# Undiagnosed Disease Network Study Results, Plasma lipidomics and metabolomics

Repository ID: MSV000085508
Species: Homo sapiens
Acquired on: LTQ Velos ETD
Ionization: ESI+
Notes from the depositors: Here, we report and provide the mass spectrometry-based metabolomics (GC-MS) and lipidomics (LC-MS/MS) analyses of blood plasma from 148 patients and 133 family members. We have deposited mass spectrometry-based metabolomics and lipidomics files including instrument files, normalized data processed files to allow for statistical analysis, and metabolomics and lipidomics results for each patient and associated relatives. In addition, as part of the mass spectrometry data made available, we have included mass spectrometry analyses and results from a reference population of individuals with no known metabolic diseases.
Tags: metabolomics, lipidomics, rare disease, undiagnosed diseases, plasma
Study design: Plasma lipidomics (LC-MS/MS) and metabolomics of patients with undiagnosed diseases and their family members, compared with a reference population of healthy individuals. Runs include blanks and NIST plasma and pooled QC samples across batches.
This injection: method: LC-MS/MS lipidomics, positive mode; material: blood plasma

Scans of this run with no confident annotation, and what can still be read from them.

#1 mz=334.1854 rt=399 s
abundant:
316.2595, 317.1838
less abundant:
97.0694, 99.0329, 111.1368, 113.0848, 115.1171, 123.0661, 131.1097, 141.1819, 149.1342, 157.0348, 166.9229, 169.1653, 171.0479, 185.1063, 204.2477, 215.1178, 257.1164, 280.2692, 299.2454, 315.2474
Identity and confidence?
The ion is C15H28NO7+. A better scan would help confirm this.

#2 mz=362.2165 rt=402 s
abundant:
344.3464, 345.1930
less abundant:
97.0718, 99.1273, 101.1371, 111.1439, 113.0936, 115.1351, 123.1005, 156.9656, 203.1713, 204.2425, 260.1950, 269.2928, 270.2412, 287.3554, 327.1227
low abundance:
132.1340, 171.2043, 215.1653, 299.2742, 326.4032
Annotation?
The ion is C17H32NO7+. A better scan would help confirm this.

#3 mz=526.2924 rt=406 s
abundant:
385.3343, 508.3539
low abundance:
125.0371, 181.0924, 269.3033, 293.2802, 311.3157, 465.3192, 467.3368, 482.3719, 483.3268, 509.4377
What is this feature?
Ion formula probably C27H45NO7P+. A better scan would help confirm this.

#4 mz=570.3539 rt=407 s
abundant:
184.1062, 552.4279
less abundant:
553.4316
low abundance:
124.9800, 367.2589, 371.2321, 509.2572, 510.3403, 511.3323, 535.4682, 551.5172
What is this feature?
Ion formula probably C30H53NO7P+. A better scan would help confirm this. Much of the strong signal is not assigned to this ion.

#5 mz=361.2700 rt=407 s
abundant:
361.2726 [precursor]
less abundant:
91.0538 [C7H7+], 93.0694 [C7H9+], 95.0851 [C7H11+], 105.0694 [C8H9+], 107.0851 [C8H11+], 109.1007 [C8H13+], 119.0852 [C9H11+], 121.1008 [C9H13+], 129.0543 [C6H9O3+], 131.0853 [C10H11+], 132.1378, 133.1011 [C10H13+], 147.1168 [C11H15+], 203.1790 [C15H23+ loss of C8H14O3], 269.2257 [C20H29+ loss of C3H8O3]
low abundance:
117.0697 [C9H9+], 123.0801 [C8H11O+], 135.1165 [C10H15+], 145.1008 [C11H13+], 157.1007 [C12H13+], 171.1165 [C13H15+ loss of C10H22O3]
Which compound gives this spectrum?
Ion formula probably C23H37O3+. (p = 0.78)

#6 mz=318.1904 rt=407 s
abundant:
97.0644 [C6H9O+], 99.0436 [C5H7O2+], 115.0750 [C6H11O2+], 157.0857 [C8H13O3+ loss of C7H15NO3]
less abundant:
101.0593 [C5H9O2+], 113.0594 [C6H9O2+], 123.0802 [C8H11O+ loss of C7H17NO5], 141.0908 [C8H13O2+ loss of C7H15NO4]
low abundance:
95.0851 [C7H11+], 109.0645 [C7H9O+], 109.1008 [C8H13+], 111.0438 [C6H7O2+], 111.0803, 125.0596 [C7H9O2+ loss of C8H19NO4], 127.0750 [C7H11O2+ loss of C8H17NO4], 135.1167, 137.0957 [C9H13O+ loss of C6H15NO5], 142.0988, 143.0698, 145.0495 [C6H9O4+ loss of C9H19NO2], 169.0851 [C9H13O3+ loss of C6H15NO3], 318.1865
Identity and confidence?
Ion C15H28NO6+, likely [M+NH4]+ of C15H24O6; structure open. (p = 0.87).
Structure candidates for C15H24O6 [M+NH4]+, most likely first: CC=COC1C(C2COC(C)(C)O2)OC2OC(C)(C)OC21 (0.11); not listed (0.89)

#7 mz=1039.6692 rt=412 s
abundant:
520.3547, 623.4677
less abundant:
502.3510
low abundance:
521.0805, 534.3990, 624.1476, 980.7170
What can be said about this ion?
Ion formula probably C52H101N2O14P2+. A better scan would help confirm this. Much of the strong signal is not assigned to this ion.

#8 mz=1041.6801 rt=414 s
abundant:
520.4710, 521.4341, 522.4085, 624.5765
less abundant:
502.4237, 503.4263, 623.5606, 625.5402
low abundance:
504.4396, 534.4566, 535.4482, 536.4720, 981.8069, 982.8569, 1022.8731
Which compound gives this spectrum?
Ion formula probably C52H101N2O14P2+. What was isolated is the M+2 isotope of that ion.

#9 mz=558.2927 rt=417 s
abundant:
499.2557 [C24H45KO6P+ loss of C2H5NO]
less abundant:
371.2597, 372.2475, 540.4247, 541.3626
low abundance:
283.2374, 373.2296, 497.1971, 502.2938, 506.7718, 522.5726, 523.4305, 539.4510, 549.8138
Best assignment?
Ion formula probably C26H50KNO7P+. This ion alone may not settle the call. (p = 0.52)

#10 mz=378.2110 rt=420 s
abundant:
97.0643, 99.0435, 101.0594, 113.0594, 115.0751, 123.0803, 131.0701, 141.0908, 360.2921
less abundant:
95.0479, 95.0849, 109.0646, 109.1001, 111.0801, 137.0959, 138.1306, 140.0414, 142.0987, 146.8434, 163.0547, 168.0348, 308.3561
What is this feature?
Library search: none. Ranked ion formulas (unconfirmed): C17H32NO8+, score 0.64. If right, neutral C17H28O8, [M+NH4]+. If C17H32NO8+: main product ions: 163.0547 C13H7+, 141.0908 C8H13O2+, 137.0959 C9H13O+, 131.0701 C6H11O3+, 123.0803 C8H11O+, 115.0751 C6H11O2+, 113.0594 C6H9O2+, 111.0801 C7H11O+, 109.1001 C8H13+, 109.0646 C7H9O+, 101.0594 C5H9O2+, 99.0435 C5H7O2+, 97.0643 C6H9O+, 95.0849 C7H11+.

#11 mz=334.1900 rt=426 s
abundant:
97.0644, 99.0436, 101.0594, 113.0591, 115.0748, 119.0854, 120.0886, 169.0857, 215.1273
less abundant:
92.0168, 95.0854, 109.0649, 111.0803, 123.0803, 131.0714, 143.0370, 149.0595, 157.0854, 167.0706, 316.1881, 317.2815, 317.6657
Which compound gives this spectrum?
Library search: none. No confident formula. Small ions: 157.0854 C8H13O3+, 123.0803 C8H11O+, 119.0854 C9H11+, 115.0748 C6H11O2+, 111.0803 C7H11O+, 109.0649 C7H9O+, 101.0594 C5H9O2+, 99.0436 C5H7O2+, 97.0644 C6H9O+, 95.0854 C7H11+.

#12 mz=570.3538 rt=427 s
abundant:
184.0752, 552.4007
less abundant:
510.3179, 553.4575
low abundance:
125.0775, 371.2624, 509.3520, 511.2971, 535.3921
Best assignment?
The ion is C30H53NO7P+. A better scan would help confirm this. Much of the strong signal is not assigned to this ion.

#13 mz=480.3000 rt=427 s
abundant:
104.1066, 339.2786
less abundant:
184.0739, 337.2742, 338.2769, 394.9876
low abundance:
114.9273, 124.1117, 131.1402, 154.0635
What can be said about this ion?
Ion formula probably C23H45NO7P+. What was isolated is the M+2 isotope of that ion. (p = 0.67)

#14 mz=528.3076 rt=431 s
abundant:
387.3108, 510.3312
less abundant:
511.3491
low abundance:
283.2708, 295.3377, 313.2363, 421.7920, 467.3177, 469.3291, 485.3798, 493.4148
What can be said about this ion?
The ion is C27H47NO7P+. A better scan would help confirm this. Much of the strong signal is not assigned to this ion.

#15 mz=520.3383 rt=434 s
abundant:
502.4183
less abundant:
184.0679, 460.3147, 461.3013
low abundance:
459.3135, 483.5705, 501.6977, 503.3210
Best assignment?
The ion is C26H51NO7P+. A better scan would help confirm this. Much of the strong signal is not assigned to this ion.
